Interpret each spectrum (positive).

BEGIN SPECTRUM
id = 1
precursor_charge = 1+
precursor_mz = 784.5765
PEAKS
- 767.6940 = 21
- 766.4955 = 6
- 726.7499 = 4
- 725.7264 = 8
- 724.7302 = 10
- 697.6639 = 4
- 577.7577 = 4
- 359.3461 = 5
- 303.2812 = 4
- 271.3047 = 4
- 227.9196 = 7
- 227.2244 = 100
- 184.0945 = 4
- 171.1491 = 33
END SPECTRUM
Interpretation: Composition C40H82NO13+; not identified further. Class: Glycerolipids. This scan alone may not settle the call. tR 26.3 min.

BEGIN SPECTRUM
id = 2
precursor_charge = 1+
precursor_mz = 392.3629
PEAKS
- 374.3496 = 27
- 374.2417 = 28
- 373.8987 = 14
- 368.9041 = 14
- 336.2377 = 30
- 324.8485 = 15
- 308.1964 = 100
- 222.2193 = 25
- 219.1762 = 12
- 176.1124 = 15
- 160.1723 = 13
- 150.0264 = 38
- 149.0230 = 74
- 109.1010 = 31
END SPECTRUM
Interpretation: Best ion formula, uncertain: C24H46N3O+. This scan alone may not settle the call. tR 26.5 min.

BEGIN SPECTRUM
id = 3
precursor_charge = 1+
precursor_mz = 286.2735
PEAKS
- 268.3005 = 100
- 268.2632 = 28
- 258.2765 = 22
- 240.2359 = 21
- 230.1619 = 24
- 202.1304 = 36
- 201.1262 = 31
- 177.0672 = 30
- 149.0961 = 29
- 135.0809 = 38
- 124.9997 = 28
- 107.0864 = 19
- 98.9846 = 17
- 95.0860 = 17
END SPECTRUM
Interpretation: Composition C17H36NO2+; not identified further. tR 26.4 min.

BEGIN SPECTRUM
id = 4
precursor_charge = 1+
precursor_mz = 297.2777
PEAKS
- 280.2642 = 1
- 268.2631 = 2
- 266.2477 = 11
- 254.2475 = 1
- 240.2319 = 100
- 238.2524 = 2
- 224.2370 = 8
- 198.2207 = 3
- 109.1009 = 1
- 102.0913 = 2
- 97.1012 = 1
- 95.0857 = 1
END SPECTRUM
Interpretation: Composition C19H37O2+; not identified further. This scan alone may not settle the call. Much of the strong signal is not assigned to this ion. tR 27.2 min.

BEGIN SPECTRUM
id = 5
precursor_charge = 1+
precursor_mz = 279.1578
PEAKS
- 261.2574 = 3
- 181.1590 = 2
- 149.0232 = 100 C8H5O3+
- 139.1114 = 2
- 137.1325 = 2
- 135.1172 = 2
- 125.1325 = 2
- 125.0962 = 3
- 123.1171 = 3
- 111.1166 = 3
- 111.0804 = 4 C7H11O+
- 109.1014 = 2
- 97.1008 = 4
- 95.0852 = 2
END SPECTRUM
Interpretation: C16H23O4+; most likely C16H22O4 as [M+H]+. No structure assigned. Class: Benzene and substituted derivatives. tR 26.7 min.
Structure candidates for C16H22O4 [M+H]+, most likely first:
  Dibutyl phthalate, CCCCOC(=O)c1ccccc1C(=O)OCCCC, p=30%
  Diisobutyl phthalate, CC(C)COC(=O)c1ccccc1C(=O)OCC(C)C, p=7%
  MEHP, CCCCC(CC)COC(=O)c1ccccc1C(=O)O, p=5%
  none of these, p=58%

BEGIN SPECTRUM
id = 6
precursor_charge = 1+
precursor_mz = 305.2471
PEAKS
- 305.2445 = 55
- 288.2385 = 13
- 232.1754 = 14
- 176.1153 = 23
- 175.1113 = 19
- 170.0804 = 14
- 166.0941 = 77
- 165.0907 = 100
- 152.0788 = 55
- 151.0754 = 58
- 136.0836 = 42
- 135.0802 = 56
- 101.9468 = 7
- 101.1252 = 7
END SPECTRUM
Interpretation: Composition C20H33O2+; not identified further. tR 26.6 min.

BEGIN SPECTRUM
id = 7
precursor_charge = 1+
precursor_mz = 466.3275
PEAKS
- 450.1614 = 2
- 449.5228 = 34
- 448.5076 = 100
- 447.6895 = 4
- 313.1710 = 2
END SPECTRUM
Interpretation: Composition C23H49NO6P+; not identified further. This scan alone may not settle the call. Much of the strong signal is not assigned to this ion. tR 27.3 min.

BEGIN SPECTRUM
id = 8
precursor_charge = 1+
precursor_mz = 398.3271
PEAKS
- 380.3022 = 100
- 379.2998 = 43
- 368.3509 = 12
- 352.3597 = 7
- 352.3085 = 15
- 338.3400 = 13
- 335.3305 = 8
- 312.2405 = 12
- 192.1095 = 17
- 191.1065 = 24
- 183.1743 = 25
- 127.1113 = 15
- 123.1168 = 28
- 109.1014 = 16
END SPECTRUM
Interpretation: Low-mass fragments fit 123.1168 C9H15+, 109.1014 C8H13+. tR 27.8 min.

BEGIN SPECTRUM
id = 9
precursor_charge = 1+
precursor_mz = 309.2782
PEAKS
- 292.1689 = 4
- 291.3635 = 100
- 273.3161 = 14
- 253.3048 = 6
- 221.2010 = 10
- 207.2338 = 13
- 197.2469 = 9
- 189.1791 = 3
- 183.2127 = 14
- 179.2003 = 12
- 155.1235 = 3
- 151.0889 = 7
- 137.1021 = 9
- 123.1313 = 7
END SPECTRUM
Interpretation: Composition C20H37O2+; not identified further. This scan alone may not settle the call. Much of the strong signal is not assigned to this ion. tR 27.5 min.

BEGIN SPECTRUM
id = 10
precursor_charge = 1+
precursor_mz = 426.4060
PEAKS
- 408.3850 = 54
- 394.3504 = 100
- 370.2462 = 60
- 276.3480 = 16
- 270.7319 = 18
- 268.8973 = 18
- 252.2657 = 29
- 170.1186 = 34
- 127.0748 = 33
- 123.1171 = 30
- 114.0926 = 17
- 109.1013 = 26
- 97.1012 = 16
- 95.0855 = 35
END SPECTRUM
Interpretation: Low-mass fragments fit 123.1171 C9H15+, 109.1013 C8H13+, 97.1012 C7H13+, 95.0855 C7H11+. tR 27.4 min.

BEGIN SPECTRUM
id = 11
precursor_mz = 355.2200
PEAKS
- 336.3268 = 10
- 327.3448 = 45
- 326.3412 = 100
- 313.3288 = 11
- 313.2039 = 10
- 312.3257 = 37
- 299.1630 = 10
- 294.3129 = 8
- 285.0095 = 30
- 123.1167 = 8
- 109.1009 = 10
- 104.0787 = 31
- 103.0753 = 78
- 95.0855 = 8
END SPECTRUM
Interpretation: Low-mass fragments fit 123.1167 C9H15+, 109.1009 C8H13+, 103.0753 C5H11O2+, 95.0855 C7H11+. tR 26.8 min.

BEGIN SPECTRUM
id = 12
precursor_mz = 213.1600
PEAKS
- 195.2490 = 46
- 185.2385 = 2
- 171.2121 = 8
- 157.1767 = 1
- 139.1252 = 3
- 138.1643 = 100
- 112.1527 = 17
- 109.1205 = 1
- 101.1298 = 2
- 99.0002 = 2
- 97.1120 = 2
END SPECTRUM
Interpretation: Composition C11H21N2O2+; not identified further. This scan alone may not settle the call. Much of the strong signal is not assigned to this ion. tR 26.4 min.

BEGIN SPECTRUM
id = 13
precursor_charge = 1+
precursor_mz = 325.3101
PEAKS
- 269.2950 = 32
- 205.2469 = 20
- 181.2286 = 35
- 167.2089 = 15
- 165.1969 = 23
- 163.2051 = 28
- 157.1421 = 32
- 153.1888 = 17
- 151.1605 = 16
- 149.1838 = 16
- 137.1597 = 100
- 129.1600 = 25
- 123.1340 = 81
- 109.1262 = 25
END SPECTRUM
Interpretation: Composition C21H41O2+; not identified further. This scan alone may not settle the call. Much of the strong signal is not assigned to this ion. tR 27.8 min.

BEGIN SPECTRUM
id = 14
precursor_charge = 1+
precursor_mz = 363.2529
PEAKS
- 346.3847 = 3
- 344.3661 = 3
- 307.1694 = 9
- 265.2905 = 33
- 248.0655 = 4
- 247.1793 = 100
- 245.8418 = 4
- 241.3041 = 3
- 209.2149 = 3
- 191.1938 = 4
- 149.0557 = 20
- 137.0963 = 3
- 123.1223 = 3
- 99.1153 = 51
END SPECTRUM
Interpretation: Composition C22H35O4+; not identified further. This scan alone may not settle the call. Much of the strong signal is not assigned to this ion. tR 27.9 min.

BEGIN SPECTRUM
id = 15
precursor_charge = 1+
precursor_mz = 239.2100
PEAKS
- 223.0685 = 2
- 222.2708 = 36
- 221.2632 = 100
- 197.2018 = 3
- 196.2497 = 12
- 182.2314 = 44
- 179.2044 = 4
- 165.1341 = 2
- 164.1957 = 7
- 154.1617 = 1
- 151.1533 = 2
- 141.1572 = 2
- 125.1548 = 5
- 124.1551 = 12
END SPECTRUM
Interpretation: Composition C14H27N2O+; not identified further. This scan alone may not settle the call. Much of the strong signal is not assigned to this ion. tR 28.2 min.

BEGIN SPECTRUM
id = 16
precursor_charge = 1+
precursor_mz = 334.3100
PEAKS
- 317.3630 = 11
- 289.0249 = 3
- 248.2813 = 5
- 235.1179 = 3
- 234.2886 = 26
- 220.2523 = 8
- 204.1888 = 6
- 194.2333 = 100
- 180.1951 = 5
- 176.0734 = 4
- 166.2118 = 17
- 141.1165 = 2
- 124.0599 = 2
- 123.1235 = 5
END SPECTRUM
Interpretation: Composition C22H40NO+; not identified further. This scan alone may not settle the call. Much of the strong signal is not assigned to this ion. tR 27.1 min.

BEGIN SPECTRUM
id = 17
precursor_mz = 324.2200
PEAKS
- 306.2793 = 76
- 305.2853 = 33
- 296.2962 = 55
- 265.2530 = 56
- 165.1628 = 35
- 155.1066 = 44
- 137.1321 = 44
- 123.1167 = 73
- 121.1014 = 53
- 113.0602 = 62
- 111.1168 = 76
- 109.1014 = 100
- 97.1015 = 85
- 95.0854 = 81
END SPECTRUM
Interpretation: Low-mass fragments fit 137.1321 C10H17+, 123.1167 C9H15+, 121.1014 C9H13+, 113.0602 C6H9O2+, 111.1168 C8H15+, 109.1014 C8H13+, 97.1015 C7H13+, 95.0854 C7H11+. Candidate ion formulas, none certain: C15H34NO4S+ (score 0.09, explains 56%). tR 26.6 min.

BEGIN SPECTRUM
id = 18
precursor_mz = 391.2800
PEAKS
- 373.3463 = 15
- 373.3150 = 12
- 335.2131 = 16
- 333.2782 = 13 C22H37O2+ (loss of H3NaO2)
- 251.0465 = 15
- 167.0339 = 14
- 151.1482 = 13 C11H19+
- 149.0232 = 100
- 137.1322 = 18 C10H17+
- 137.0960 = 17 C9H13O+
- 123.1166 = 30 C9H15+
- 109.1012 = 31 C8H13+
- 97.1011 = 17 C7H13+
- 95.0856 = 17 C7H11+
END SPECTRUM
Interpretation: C22H40NaO4+; most likely C22H40O4 as [M+Na]+. No structure assigned. tR 26.6 min.

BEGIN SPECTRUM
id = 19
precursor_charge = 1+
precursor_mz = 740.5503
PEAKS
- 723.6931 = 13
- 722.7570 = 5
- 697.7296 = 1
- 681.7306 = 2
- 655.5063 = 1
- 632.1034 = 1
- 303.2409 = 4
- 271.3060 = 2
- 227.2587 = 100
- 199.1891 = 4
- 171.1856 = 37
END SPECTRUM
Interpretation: Composition C38H78NO12+; not identified further. This scan alone may not settle the call. tR 26.9 min.

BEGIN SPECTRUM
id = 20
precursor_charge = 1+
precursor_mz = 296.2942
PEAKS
- 296.2949 = 100 C19H38NO+ precursor
- 240.2320 = 5 C15H30NO+ (loss of C4H8)
- 226.2166 = 5 C14H28NO+ (loss of C5H10)
- 212.2009 = 5 C13H26NO+ (loss of C6H12)
- 198.1850 = 5 C12H24NO+ (loss of C7H14)
- 184.1693 = 6 C11H22NO+
- 170.1541 = 6 C10H20NO+
- 156.1383 = 7 C9H18NO+
- 142.1227 = 8 C8H16NO+
- 128.1071 = 7 C7H14NO+
- 125.1325 = 5 C9H17+
- 114.0914 = 5 C6H12NO+
- 111.1169 = 17 C8H15+
- 97.1013 = 24 C7H13+
END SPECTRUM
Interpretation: C19H38NO+; most likely C19H37NO as [M+H]+. No structure assigned. tR 26.0 min.

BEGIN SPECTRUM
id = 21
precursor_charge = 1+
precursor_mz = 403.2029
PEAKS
- 403.2033 = 90 C23H32O4P+ precursor
- 347.1407 = 100 C19H24O4P+ (loss of C4H8)
- 301.3289 = 1
- 300.3260 = 5
- 296.3308 = 3
- 291.0779 = 48 C15H16O4P+
- 283.2629 = 1
END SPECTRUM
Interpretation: Best ion formula, uncertain: C23H32O4P+. tR 27.9 min.
Structure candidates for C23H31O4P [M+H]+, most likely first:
  Cc1cc2c(c(C(C)(C)C)c1)OP(=O)(O)Oc1c(cc(C)cc1C(C)(C)C)C2, p=46%
  none of these, p=54%

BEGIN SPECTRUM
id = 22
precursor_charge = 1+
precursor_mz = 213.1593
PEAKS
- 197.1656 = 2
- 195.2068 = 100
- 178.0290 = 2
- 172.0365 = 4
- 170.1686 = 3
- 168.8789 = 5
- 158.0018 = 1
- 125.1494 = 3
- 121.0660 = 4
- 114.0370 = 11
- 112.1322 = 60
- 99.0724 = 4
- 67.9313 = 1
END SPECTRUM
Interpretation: Best ion formula, uncertain: C11H21N2O2+. Much of the strong signal is not assigned to this ion. tR 28.2 min.

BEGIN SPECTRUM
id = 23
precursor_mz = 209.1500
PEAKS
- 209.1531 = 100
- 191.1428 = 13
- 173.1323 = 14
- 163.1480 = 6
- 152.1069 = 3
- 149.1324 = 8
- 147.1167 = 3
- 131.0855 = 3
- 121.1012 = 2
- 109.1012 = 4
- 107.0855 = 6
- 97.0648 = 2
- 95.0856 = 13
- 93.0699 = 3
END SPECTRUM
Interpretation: Unassigned. tR 27.5 min.

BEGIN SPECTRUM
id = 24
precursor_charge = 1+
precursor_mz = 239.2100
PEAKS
- 239.2115 = 100 C14H27N2O+ precursor
- 222.1849 = 14 C14H24NO+ (loss of NH3)
- 221.2011 = 8 C14H25N2+ (loss of H2O)
- 196.1693 = 11 C12H22NO+ (loss of C2H5N)
- 182.1537 = 35 C11H20NO+ (loss of C3H7N)
- 178.1586 = 3 C12H20N+ (loss of C2H7NO)
- 164.1432 = 7 C11H18N+ (loss of C3H9NO)
- 139.1116 = 6 C9H15O+
- 138.1276 = 6 C9H16N+
- 127.1310 = 3
- 126.1276 = 3 C8H16N+
- 125.0961 = 4 C8H13O+
- 124.1120 = 8 C8H14N+
- 98.0964 = 4 C6H12N+
END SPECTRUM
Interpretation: C14H27N2O+; most likely C14H26N2O as [M+H]+. No structure assigned. tR 27.1 min.

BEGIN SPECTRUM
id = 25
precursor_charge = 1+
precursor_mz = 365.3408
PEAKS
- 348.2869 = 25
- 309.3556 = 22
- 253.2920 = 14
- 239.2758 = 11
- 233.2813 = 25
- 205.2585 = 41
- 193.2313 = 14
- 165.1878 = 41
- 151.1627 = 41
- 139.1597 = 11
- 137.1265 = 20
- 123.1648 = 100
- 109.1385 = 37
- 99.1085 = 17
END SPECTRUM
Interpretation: Composition C24H45O2+; not identified further. This scan alone may not settle the call. Much of the strong signal is not assigned to this ion. tR 27.3 min.

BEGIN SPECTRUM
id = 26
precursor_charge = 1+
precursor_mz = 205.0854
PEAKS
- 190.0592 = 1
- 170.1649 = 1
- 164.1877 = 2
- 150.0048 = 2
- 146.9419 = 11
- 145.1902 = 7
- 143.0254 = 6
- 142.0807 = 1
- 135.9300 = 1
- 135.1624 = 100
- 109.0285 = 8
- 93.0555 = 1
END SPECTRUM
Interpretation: Composition C12H13O3+; not identified further. This scan alone may not settle the call. Much of the strong signal is not assigned to this ion. tR 27.5 min.

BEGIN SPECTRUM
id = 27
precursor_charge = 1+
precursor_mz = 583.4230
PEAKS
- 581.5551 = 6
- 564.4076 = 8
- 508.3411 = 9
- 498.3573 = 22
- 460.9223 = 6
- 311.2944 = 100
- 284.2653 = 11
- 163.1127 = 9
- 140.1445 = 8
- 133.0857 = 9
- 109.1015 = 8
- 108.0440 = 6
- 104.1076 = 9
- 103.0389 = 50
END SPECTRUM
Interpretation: Low-mass fragments fit 109.1015 C8H13+, 104.1076 C5H14NO+, 103.0389 C4H7O3+. tR 27.1 min.

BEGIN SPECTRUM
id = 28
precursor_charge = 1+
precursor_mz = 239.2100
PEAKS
- 239.2115 = 91 C14H27N2O+ precursor
- 222.1850 = 31 C14H24NO+ (loss of NH3)
- 221.2013 = 12 C14H25N2+ (loss of H2O)
- 196.1693 = 30 C12H22NO+ (loss of C2H5N)
- 182.1537 = 100 C11H20NO+ (loss of C3H7N)
- 178.1588 = 8 C12H20N+ (loss of C2H7NO)
- 164.1433 = 19 C11H18N+ (loss of C3H9NO)
- 139.1117 = 31 C9H15O+
- 138.1277 = 15 C9H16N+
- 127.1311 = 7
- 126.1277 = 8 C8H16N+
- 125.0961 = 29 C8H13O+
- 124.1121 = 20 C8H14N+
- 98.0965 = 20 C6H12N+
END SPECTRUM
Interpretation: C14H27N2O+; most likely C14H26N2O as [M+H]+. No structure assigned. tR 26.1 min.

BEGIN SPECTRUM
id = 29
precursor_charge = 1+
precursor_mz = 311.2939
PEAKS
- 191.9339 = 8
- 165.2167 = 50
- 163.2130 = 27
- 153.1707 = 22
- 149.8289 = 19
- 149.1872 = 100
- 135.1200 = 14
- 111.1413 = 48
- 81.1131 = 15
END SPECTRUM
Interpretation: C20H39O2+; most likely C20H38O2 as [M+H]+. No structure assigned. Much of the strong signal is not assigned to this ion. tR 26.5 min.

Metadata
Organism: Homo sapiens
Acquired on: LTQ Orbitrap Velos
Study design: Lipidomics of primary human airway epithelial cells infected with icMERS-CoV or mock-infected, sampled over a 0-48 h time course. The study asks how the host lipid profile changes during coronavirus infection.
Time: 0 h
Material: primary human airway epithelial cells
Method: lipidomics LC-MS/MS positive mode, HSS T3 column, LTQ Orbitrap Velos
Treatment: icMERS-CoV infection
Project: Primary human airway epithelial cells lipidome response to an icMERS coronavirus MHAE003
